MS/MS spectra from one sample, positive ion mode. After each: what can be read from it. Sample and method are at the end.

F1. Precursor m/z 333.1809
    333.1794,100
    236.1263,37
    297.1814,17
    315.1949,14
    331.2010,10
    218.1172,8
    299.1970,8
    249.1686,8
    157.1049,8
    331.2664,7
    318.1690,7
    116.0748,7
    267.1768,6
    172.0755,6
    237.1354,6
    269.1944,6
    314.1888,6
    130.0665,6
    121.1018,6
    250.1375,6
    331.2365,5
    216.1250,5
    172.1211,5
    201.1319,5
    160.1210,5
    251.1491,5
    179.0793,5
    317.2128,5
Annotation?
Tentative composition C16H26N2NaO4+. This scan alone may not settle the call. Retention 212 s.

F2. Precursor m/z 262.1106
    216.1029,100 (C13H14NO2+ (loss of CH2O2))
    227.1296,35
    209.1203,15
    145.1038,14
    262.1124,14
    181.1302,13
    198.0894,12 (C10H14O4+•)
    111.0464,12
    217.1037,9
    163.1140,8
    174.0909,8 (C11H12NO+ (loss of C3H4O3))
    115.0521,7
    156.0823,7 (C11H10N+ (loss of C3H6O4))
    91.0532,7
    246.1554,7
    228.1350,7
    149.0979,6 (C10H13O+ (loss of C4H3NO3))
    245.1467,6
    210.1207,6
    202.1005,5
    223.1087,5
    250.1199,5
    86.0928,5
    191.0969,5
    154.0664,5 (C11H8N+ (loss of C3H8O4))
    191.1197,4
    202.1713,4
    245.1180,4
What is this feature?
C14H16NO4+; most likely C14H15NO4 as [M+H]+. No structure assigned. This scan alone may not settle the call. Retention 212 s.

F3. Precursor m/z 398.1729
    213.1243,100 (C10H17N2O3+ (loss of C11H7NO2))
    227.1176,60 (C14H15N2O+ (loss of C7H9NO4))
    255.1167,36 (C20H15+ (loss of CH9N3O5))
    398.1684,35 (C21H24N3O5+ (precursor))
    283.1096,31 (C16H15N2O3+ (loss of C5H9NO2))
    214.1320,17
    185.1373,14
    396.2422,12
    184.1340,12 (C10H18NO2+)
    130.0871,11 (C6H12NO2+)
    116.0705,10 (C5H10NO2+)
    396.2022,10
    113.0695,10
    309.1942,10
    86.0966,10 (C5H12N+)
    396.1826,10
    209.1073,9 (C14H13N2+ (loss of C7H11NO5))
    120.0783,9
    173.0975,9 (C12H13O+)
    143.0844,9
    230.1213,9
    169.1006,8 (C13H13+)
    269.1369,8
    228.1306,8
    158.0605,8 (C10H8NO+)
    352.2638,8
    254.1496,8
    171.1143,8 (C8H15N2O2+)
What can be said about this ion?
C21H24N3O5+; most likely C21H23N3O5 as [M+H]+. No structure assigned. This scan alone may not settle the call. Retention 213 s.
Candidates for C21H23N3O5 [M+H]+, with the chance of each: O=C(Cc1c[nH]c2ccccc12)C(=O)N1CCCC1C(=O)N1CCCC1C(=O)O (in silico) (0.15); none of these (0.85)

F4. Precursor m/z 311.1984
    196.1346,100 (C11H18NO2+ (loss of C5H9NO2))
    168.1394,31 (C10H18NO+ (loss of C6H9NO3))
    197.1367,12
    311.1975,8 (C16H27N2O4+ (precursor))
    169.1450,5
    293.2139,3
    213.1263,2
    265.2514,2
    309.2116,2
Annotation?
C16H27N2O4+; most likely C16H26N2O4 as [M+H]+. No structure assigned. Likely class: Carboxylic acids and derivatives. Retention 213 s.
Candidates for C16H26N2O4 [M+H]+, with the chance of each: CC(C)(C)CC(=O)N1CCCC1C(=O)N1CCC(C(=O)O)C1 (0.13); CCCCCC(=O)N1CCCC1C(=O)N1CCCC1C(=O)O (in silico) (0.06); none of these (0.81)

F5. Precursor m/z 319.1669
    194.0834,100
    166.0874,99 (C9H12NO2+ (loss of C8H11NO2))
    148.0769,84 (C9H10NO+ (loss of C8H13NO3))
    319.1662,69 (C17H23N2O4+ (precursor))
    301.1549,43 (C17H21N2O3+ (loss of H2O))
    273.1604,16 (C16H21N2O2+ (loss of CH2O2))
    291.1710,16 (C16H23N2O3+ (loss of CO))
    259.1439,12 (C15H19N2O2+ (loss of C2H4O2))
    302.1575,10
    149.0839,10 (C9H11NO+•)
    167.0871,10 (C13H11+ (loss of C4H12N2O4))
    136.0766,9 (C8H10NO+ (loss of C9H13NO3))
    154.0894,9
    256.0949,9
    176.0737,8
    214.1254,8
    126.0909,8 (C7H12NO+ (loss of C10H11NO3))
    134.0617,7 (C8H8NO+ (loss of C9H15NO3))
    195.0844,7
    176.1469,7
    274.1630,6
    148.1180,6
    135.0682,6
    231.1484,6 (C14H19N2O+ (loss of C3H4O3))
    132.0814,6 (C9H10N+ (loss of C8H13NO4))
    317.2042,5
    196.0969,5 (C10H14NO3+ (loss of C7H9NO))
    214.0867,5 (C13H12NO2+ (loss of C4H11NO2))
What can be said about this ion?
C17H23N2O4+; most likely C17H22N2O4 as [M+H]+. No structure assigned. Retention 213 s.

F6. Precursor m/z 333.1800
    333.1800,100 (C16H26N2NaO4+ (precursor))
    236.1274,38
    331.1991,7
    315.2012,7
    215.1770,6
    267.1791,6
    166.0890,6
    331.1267,6
    313.1807,6
    159.1198,5
    237.1273,5
    84.0817,5 (C5H10N+)
    130.0636,5 (C7H9NNa+)
    299.2012,5
    250.1642,4
    147.1207,4
    105.0715,4 (C8H9+)
    158.1012,4
    123.1159,4
    221.1323,4
    281.1845,3
    314.2071,3
    207.1130,3 (C11H15N2O2+ (loss of C5H11NaO2))
    239.1461,3
    95.0866,3 (C7H11+)
    151.1143,3
    251.1777,3 (C14H23N2O2+ (loss of C2H3NaO2))
    314.1412,3
Identity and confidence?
Tentative composition C16H26N2NaO4+. Retention 213 s.

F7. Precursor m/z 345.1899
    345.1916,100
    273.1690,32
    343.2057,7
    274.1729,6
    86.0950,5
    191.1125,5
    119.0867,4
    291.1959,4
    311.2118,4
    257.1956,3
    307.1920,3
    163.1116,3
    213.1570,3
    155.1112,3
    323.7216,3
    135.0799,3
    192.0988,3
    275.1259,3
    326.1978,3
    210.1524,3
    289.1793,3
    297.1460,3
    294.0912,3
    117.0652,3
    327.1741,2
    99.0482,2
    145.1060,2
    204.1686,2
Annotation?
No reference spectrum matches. Formula: undetermined. Small ions: 119.0867 C9H11+, 117.0652 C4H9N2O2+. Retention 213 s.

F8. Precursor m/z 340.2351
    323.2094,100 (C16H27N4O3+ (loss of NH3))
    131.0708,77 (C6H11O3+)
    103.0760,19 (C5H11O2+)
    189.1142,16 (C12H15NO+•)
    324.2051,15 (C15H26N5O3+ (loss of CH4))
    149.1340,13 (C11H17+ (loss of C5H13N5O3))
    149.0892,13
    175.1326,13 (C9H19O3+ (loss of C7H11N5))
    338.1965,12
    120.0776,12 (C3H10N3O2+)
    285.1820,12 (C12H23N5O3+•)
    84.0815,11 (C5H10N+)
    86.0941,11
    305.1823,11
    164.0715,11 (C9H10NO2+ (loss of C7H20N4O))
    200.1152,10 (C7H14N5O2+ (loss of C9H16O))
    321.1620,10
    145.1033,10
    201.0890,9
    325.2162,9
    219.1742,9
    123.0880,9
    177.1280,8 (C12H17O+ (loss of C4H13N5O2))
    321.2107,8
    86.0366,8
    225.1256,8 (C11H17N2O3+ (loss of C5H13N3))
    93.0705,7 (C7H9+)
    180.0922,7
Which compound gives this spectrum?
Tentative composition C16H30N5O3+. Retention 214 s.

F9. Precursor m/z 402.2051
    230.1192,100
    402.2040,100 (C18H32N3O5S+ (precursor))
    202.1245,86 (C13H16NO+)
    116.0703,71 (C5H10NO2+)
    231.1216,35
    400.1869,31
    120.0801,30 (C8H10N+)
    173.1357,27 (C10H21S+)
    387.2603,26
    385.2291,20
    228.1018,19 (C6H18N3O4S+ (loss of C12H14O))
    229.1551,19 (C11H21N2O3+ (loss of C7H11NO2S))
    86.0940,18
    311.1960,18 (C16H27N2O4+ (loss of C2H5NOS))
    354.2102,18
    203.1467,17 (C11H23OS+ (loss of C7H9N3O4))
    227.1340,16
    130.0965,16
    342.1888,16
    374.7451,16
    286.1578,15
    200.1312,15 (C13H16N2+•)
    358.2037,15
    281.1402,14 (C15H21O5+ (loss of C3H11N3S))
    287.1345,14 (C17H21NOS+•)
    354.2625,14
    400.6700,14
    194.0446,14 (C9H8NO4+)
Best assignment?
C18H32N3O5S+; most likely C18H31N3O5S as [M+H]+. No structure assigned. This scan alone may not settle the call. Retention 214 s.

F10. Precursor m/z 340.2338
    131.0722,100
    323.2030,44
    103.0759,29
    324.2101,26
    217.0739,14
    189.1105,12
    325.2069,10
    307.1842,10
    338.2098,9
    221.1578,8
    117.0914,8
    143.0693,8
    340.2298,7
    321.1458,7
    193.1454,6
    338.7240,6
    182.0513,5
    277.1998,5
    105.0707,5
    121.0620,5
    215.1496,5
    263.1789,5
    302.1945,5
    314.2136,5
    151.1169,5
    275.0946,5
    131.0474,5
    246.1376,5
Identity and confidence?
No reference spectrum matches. Candidate ion formulas, none certain: C19H34NO2S+ 0.20. Retention 214 s.

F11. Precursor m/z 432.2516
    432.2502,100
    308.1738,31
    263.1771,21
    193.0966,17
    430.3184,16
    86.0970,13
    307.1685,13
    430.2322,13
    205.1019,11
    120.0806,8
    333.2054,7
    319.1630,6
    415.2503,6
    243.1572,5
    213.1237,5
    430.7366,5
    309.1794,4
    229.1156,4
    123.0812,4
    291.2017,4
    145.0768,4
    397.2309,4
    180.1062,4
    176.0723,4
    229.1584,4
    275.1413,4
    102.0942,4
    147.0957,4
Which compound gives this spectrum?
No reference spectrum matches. Formula: undetermined. Small ions: 86.0970 C5H12N+. Often a marker: 86.0970 (leucine or isoleucine immonium); isomers are possible. Retention 215 s.

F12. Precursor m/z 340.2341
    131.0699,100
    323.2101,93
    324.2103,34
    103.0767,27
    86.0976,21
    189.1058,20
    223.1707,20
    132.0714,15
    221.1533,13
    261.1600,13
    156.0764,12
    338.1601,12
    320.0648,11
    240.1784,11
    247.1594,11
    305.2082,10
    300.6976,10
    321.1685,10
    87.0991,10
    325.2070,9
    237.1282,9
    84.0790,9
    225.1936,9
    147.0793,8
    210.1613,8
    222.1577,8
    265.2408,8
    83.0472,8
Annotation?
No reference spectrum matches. Formula: undetermined. Small ions: 103.0767 C5H11O2+, 86.0976 C5H12N+. Often a marker: 86.0976 (leucine or isoleucine immonium); isomers are possible. Retention 215 s.

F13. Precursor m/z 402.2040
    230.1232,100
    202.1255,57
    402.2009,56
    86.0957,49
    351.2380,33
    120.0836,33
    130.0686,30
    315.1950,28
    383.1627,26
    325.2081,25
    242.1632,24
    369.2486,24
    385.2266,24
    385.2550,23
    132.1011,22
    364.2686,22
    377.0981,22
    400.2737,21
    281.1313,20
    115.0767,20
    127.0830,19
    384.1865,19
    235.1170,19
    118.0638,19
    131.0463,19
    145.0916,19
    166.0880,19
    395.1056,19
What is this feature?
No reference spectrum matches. Formula: undetermined. Small ions: 115.0767 C6H11O2+, 86.0957 C5H12N+. Often a marker: 86.0957 (leucine or isoleucine immonium); isomers are possible. Retention 216 s.

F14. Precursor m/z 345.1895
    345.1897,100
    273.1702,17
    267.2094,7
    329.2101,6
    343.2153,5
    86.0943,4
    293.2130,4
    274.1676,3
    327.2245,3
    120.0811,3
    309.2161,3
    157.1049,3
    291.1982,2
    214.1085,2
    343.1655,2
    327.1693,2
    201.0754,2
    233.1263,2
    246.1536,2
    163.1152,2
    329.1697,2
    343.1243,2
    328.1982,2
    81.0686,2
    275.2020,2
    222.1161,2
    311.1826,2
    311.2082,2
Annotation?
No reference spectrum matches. Formula: undetermined. Small ions: 120.0811 C8H10N+. Often a marker: 120.0811 (phenylalanine immonium); isomers are possible. Retention 216 s.

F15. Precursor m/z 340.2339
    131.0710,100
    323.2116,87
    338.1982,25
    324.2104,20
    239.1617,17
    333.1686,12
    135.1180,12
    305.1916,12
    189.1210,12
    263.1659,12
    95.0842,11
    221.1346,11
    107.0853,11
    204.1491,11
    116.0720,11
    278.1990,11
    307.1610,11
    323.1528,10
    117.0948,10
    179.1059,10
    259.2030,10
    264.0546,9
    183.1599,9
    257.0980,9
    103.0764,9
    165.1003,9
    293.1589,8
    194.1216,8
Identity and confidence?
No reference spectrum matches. Formula: undetermined. Small ions: 135.1180 C10H15+, 116.0720 C5H10NO2+, 103.0764 C5H11O2+. Retention 216 s.

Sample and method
Organism or sample type: Mus musculus
Acquired on: maXis
Preparation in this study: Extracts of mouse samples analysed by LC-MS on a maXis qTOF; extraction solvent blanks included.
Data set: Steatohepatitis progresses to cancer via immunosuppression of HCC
Keywords: HCC, NAFLD, NASH
